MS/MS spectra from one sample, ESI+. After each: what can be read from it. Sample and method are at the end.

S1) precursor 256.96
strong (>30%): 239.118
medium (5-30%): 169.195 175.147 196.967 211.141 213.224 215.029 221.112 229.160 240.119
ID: Reads as inorganic or metal-containing ion. A better scan would help confirm this. Retention 158 s.

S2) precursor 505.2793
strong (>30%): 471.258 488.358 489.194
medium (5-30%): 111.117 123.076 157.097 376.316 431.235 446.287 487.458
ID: Small ions: 111.117 C8H15+. Formula: undetermined. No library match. Retention 236 s.

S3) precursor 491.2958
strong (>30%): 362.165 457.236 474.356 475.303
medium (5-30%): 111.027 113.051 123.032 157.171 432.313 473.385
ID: Small ions: 157.171 C9H21N2+. Formula: undetermined. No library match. Retention 277 s.

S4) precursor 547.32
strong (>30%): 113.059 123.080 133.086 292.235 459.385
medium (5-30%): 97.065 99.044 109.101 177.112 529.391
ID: Small ions: 109.101 C8H13+. Formula: undetermined. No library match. Retention 435 s.

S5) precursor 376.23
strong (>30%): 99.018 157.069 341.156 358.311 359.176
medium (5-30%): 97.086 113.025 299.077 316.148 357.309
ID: Small ions: 99.018 C3H3N2O2+. Formula: undetermined. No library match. Retention 718 s.

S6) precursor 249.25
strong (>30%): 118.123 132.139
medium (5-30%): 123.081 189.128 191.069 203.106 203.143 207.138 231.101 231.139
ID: Formula: undetermined. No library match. Retention 945 s.

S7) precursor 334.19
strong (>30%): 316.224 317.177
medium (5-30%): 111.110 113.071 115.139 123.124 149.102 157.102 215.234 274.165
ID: Small ions: 157.102 C12H13+, 113.071 C5H9N2O+. Formula: undetermined. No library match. Retention 962 s.

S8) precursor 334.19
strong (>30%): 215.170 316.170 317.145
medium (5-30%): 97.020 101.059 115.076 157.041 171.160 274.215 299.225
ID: Small ions: 171.160 C8H19N4+, 115.076 C6H11O2+. Formula: undetermined. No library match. Retention 1163 s.

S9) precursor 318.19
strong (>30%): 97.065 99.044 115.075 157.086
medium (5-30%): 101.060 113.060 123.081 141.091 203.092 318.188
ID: Formula: undetermined. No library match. Retention 1245 s.

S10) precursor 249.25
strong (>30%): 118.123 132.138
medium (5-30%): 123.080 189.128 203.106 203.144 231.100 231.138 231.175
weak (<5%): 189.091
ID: Formula: undetermined. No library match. Retention 1277 s.

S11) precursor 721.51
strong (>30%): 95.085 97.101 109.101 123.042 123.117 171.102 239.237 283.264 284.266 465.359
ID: Small ions: 123.117 C9H15+, 109.101 C8H13+, 97.101 C7H13+, 95.085 C7H11+. Formula: undetermined. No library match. Retention 1362 s.

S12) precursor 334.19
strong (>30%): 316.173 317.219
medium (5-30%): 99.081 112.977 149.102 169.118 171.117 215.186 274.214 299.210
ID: Small ions: 171.117 C13H15+, 99.081 C6H11O+. Formula: undetermined. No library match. Retention 1371 s.

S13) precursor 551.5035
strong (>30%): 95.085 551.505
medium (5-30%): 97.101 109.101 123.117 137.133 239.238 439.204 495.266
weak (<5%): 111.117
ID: Small ions: 137.133 C10H17+, 123.117 C9H15+, 111.117 C8H15+, 109.101 C8H13+, 97.101 C7H13+, 95.085 C7H11+. Formula: undetermined. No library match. Retention 1398 s.

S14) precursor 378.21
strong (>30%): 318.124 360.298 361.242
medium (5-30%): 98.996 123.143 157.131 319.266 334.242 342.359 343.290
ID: Formula: undetermined. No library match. Retention 1441 s.

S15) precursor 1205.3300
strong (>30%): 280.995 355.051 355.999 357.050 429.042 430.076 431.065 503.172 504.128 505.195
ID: Reads as siloxane background ion. A better scan would help confirm this. Retention 1553 s.

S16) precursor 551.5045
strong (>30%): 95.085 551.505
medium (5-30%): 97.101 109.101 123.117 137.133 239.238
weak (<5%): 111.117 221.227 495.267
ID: Small ions: 137.133 C10H17+, 123.117 C9H15+, 111.117 C8H15+, 109.101 C8H13+, 97.101 C7H13+, 95.085 C7H11+. Formula: undetermined. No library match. Retention 1699 s.

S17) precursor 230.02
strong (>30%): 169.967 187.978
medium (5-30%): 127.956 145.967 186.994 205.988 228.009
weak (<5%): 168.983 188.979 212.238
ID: Reads as inorganic or metal-containing ion. Retention 1742 s.

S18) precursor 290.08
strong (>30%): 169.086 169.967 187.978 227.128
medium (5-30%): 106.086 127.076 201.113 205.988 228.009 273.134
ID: Small ions: 106.086 C4H12NO2+. Formula: undetermined. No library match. Retention 1825 s.

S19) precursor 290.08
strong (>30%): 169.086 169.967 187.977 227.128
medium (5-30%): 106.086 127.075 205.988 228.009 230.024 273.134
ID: Small ions: 106.086 C4H12NO2+. Formula: undetermined. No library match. Retention 1863 s.

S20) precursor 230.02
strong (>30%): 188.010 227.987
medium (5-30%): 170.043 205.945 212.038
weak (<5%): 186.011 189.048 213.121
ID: Reads as inorganic or metal-containing ion. A better scan would help confirm this. Retention 1933 s.

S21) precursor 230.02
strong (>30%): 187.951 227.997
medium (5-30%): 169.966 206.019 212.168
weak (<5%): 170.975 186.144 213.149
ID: Reads as inorganic or metal-containing ion. A better scan would help confirm this. Retention 1958 s.

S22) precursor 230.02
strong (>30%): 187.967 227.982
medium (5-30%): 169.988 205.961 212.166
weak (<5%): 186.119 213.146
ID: Reads as inorganic or metal-containing ion. A better scan would help confirm this. Retention 1990 s.

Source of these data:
Acquired on: LTQ Velos ETD
Run type: blank
Method: LC-MS/MS lipidomics positive mode
Project: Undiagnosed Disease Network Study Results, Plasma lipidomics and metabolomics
